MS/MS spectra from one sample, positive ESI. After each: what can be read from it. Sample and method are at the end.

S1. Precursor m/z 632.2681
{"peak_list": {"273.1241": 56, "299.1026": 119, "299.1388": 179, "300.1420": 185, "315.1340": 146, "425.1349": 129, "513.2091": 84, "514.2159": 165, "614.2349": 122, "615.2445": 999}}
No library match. Formula: undetermined. Losses from the precursor: NH3 to 615.2445. RT 21 s.

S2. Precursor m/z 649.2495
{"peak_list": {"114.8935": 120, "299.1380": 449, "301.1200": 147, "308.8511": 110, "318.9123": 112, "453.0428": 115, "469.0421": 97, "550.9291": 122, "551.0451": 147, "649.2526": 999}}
The ion is C33H37N4O10+. This scan alone may not settle the call. RT 23 s.

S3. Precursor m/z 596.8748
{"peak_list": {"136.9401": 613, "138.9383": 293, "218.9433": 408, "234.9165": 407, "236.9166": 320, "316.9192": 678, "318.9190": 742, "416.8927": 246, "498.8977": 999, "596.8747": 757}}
Likely inorganic or metal-containing ion. RT 26 s.

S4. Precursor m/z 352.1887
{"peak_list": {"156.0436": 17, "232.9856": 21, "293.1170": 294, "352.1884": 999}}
Best ion formula, uncertain: C22H26NO3+. RT 28 s.
Annotated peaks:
- m/z 156.0436 C10H6NO+
- m/z 293.1170 C19H17O3+ loss of C3H9N
- m/z 352.1884 precursor

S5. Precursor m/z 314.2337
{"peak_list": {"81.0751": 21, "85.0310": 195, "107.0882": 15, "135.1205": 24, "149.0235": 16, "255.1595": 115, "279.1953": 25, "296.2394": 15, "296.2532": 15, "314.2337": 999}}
Best ion formula, uncertain: C17H32NO4+. This scan alone may not settle the call. RT 32 s.

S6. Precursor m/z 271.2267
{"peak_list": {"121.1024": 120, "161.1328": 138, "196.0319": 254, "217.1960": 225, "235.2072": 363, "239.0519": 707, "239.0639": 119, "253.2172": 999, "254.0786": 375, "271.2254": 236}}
Best ion formula, uncertain: C16H31O3+. RT 42 s.

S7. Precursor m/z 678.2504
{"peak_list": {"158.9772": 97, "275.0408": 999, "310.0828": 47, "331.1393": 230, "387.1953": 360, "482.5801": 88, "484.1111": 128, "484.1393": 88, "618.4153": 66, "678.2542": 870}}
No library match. Candidate ion formulas, none certain: C29H45NO15P+ (86% of fragment height). RT 47 s.

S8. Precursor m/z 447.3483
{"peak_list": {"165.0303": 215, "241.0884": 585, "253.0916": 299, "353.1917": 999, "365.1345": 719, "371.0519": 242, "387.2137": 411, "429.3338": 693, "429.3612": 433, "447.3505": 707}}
Best ion formula, uncertain: C28H47O4+. This scan alone may not settle the call. RT 56 s.

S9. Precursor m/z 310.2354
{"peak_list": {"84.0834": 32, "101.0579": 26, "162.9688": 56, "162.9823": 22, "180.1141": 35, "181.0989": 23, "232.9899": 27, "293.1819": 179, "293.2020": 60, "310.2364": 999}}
The ion is C16H33NNaO3+. Another ion of the same compound would help confirm this. RT 58 s.

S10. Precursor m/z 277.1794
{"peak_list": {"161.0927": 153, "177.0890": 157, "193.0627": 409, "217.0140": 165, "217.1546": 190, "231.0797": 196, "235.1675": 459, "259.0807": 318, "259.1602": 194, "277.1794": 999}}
Best ion formula, uncertain: C17H25O3+. RT 60 s.

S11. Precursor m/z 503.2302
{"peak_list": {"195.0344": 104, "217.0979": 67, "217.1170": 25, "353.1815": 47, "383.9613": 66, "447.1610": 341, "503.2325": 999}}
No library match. Formula: undetermined. RT 61 s.

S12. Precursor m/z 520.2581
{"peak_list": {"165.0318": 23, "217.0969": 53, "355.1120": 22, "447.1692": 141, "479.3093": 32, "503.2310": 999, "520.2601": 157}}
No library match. Formula: undetermined. RT 61 s.

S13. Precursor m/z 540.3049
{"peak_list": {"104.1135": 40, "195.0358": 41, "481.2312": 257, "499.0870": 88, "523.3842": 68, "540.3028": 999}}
A weak lead: LPC 18:3, C26H48NO7P, [M+Na]+. Another ion of the same compound would help confirm this. RT 64 s.
Annotated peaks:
- m/z 481.2312 C23H39NaO7P+ loss of C3H9N
- m/z 540.3028 precursor

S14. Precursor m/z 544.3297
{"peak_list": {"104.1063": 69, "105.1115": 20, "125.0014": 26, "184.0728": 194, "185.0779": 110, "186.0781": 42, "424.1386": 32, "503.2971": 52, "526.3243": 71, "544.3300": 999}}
Best ion formula, uncertain: C28H49NO7P+. The selected precursor is its M+2 isotope peak. RT 64 s.

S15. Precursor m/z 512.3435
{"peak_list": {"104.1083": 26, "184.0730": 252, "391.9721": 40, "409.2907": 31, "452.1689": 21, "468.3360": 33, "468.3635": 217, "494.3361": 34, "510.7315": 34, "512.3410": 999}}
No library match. Formula: undetermined. Losses from the precursor: H2O to 494.3361. Fragments with one fitting formula: 104.1083 C5H14NO+. RT 66 s.

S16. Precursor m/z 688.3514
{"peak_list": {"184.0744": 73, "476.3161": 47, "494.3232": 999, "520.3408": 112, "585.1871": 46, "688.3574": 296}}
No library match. Candidate ion formulas, none certain: C33H54NO14+ (85% of fragment height). RT 77 s.

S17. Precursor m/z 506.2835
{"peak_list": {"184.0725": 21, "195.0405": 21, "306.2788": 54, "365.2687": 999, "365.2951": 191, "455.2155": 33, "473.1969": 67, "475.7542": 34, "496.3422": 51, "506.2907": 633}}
Best ion formula, uncertain: C24H45NO8P+. Likely class: Glycerophospholipids. RT 87 s.
Annotated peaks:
- m/z 306.2788 C20H36NO+
- m/z 365.2687 C22H37O4+
- m/z 506.2907 precursor

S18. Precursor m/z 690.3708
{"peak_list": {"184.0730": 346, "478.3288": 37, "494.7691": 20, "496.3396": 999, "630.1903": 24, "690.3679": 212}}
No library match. Candidate ion formulas, none certain: C30H62NO12P2+ (86% of fragment height). RT 89 s.

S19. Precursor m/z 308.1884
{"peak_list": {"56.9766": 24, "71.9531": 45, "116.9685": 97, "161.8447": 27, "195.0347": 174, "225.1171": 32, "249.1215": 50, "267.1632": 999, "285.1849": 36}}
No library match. Candidate ion formulas, none certain: C14H30NO4S+ (38% of fragment height). RT 90 s.

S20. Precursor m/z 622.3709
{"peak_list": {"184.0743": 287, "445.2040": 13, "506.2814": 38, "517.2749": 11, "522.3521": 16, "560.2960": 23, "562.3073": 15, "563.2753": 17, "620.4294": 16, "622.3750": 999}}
A weak lead: PC 22:2;O2, C30H56NO10P, [M+H]+. RT 108 s.
Annotated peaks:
- m/z 184.0743 C5H15NO4P+
- m/z 506.2814 C28H43O6P+•
- m/z 560.2960 C27H47NO9P+ loss of C3H10O
- m/z 622.3750 precursor

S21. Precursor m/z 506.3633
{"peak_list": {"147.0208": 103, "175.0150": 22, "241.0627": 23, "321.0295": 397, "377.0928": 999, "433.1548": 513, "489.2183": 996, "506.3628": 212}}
Best ion formula, uncertain: C26H53NO6P+. Much of the strong signal is not assigned to this ion. RT 126 s.

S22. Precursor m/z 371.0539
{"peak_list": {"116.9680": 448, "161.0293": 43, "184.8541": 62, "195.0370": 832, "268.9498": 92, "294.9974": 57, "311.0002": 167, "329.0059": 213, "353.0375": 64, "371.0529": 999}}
Likely metal adduct ion. RT 130 s.

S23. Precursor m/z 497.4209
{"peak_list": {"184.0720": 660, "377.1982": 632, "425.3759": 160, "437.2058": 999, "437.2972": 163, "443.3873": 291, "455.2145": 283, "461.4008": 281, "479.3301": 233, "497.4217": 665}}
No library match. Formula: undetermined. Losses from the precursor: 2 H2O to 461.4008. RT 134 s.

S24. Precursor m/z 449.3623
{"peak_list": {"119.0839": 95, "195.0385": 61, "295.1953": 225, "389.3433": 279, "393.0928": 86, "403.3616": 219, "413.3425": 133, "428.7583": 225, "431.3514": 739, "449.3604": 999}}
Best ion formula, uncertain: C28H49O4+. Another ion of the same compound would help confirm this. RT 135 s.
Annotated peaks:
- m/z 389.3433 C26H45O2+ loss of C2H4O2
- m/z 413.3425 C28H45O2+ loss of 2 H2O
- m/z 431.3514 C28H47O3+ loss of H2O
- m/z 449.3604 precursor

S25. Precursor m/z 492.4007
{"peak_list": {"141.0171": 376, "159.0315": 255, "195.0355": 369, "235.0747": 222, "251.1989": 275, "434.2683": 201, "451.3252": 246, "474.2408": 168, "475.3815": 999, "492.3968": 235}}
Best ion formula, uncertain: C30H54NO4+. This scan alone may not settle the call. RT 136 s.

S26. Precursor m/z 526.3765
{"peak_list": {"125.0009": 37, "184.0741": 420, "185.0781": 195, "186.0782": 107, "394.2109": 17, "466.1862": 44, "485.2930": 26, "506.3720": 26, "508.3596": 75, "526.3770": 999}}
Best ion formula, uncertain: C26H55NO7P+. The selected precursor is its M+2 isotope peak. RT 136 s.

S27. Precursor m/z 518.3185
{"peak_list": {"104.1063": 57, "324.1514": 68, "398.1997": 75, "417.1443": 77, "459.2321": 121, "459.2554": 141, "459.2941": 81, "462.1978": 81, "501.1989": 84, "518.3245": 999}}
The ion is C24H50NNaO7P+. This scan alone may not settle the call. RT 138 s.

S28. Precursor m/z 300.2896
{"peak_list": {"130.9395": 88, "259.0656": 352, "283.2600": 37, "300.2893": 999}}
Best ion formula, uncertain: C18H38NO2+. RT 150 s.

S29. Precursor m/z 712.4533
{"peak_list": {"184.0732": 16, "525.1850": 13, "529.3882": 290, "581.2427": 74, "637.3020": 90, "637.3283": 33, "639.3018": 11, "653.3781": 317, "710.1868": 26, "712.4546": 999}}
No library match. Candidate ion formulas, none certain: C38H67NO9P+ (52% of fragment height). RT 154 s.

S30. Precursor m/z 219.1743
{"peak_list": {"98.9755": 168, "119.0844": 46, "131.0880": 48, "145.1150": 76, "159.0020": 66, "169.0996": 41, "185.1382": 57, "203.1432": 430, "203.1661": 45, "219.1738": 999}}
Best ion formula, uncertain: C15H23O+. RT 155 s.

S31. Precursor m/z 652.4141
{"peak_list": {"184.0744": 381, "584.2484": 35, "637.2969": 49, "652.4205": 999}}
Likely the lipid PC 24:1;O2 (C32H63NO10P, [M]+). RT 160 s.
Annotated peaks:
- m/z 184.0744 C5H15NO4P+
- m/z 652.4205 precursor

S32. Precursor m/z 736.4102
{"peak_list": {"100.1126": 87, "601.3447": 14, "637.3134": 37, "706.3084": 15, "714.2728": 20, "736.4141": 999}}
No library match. Candidate ion formulas, none certain: C35H62NO15+ (70% of fragment height). Fragments with one fitting formula: 100.1126 C6H14N+. RT 161 s.

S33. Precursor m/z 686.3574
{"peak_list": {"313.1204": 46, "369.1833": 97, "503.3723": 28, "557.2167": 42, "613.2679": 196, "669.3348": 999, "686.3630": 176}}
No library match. Formula: undetermined. Losses from the precursor: NH3 to 669.3348. RT 167 s.

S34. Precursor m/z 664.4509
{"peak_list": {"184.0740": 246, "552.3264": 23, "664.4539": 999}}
Best ion formula, uncertain: C34H67NO9P+. Likely class: Glycerophospholipids. RT 179 s.
Candidates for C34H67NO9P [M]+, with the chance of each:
- 0.07 CCCCCCCCCCCCCCCC(=O)OCCC(COP(=O)(O)OCC[N+](C)(C)C)OC(=O)CCCCCCCC=O
- 0.93 something else
Annotated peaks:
- m/z 184.0740 C5H15NO4P+
- m/z 552.3264 C26H51NO9P+
- m/z 664.4539 precursor

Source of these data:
Organism: Homo sapiens
Method: QTOF positive mode
Material: plasma
Project: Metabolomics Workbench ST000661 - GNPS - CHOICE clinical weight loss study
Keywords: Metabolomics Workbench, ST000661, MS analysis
